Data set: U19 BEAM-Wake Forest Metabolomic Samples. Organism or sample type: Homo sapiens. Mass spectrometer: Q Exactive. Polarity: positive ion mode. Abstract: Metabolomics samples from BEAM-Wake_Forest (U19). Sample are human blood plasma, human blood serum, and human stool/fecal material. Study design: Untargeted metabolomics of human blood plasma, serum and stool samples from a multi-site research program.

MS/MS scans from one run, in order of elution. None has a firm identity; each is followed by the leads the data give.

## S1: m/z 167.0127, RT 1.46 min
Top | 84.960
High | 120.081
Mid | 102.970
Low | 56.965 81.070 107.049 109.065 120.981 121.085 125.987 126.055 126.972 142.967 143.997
Probably not a sample metabolite as such: calcium adduct ion, CaC5H7N2O2+. Confidence 0.86.

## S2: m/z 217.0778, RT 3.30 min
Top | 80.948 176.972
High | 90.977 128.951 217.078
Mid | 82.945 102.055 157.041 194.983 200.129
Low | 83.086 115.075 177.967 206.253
Ion formula probably C13H14OP+. This spectrum alone may not be enough to confirm it. Much of the strong signal is not assigned to this ion.

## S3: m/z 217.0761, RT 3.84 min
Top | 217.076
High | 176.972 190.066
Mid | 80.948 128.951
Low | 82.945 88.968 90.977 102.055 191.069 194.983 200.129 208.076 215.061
Precursor loses HCN to 190.066. By mass alone: 102.055 C4H8NO2+. No formula scored well. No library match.
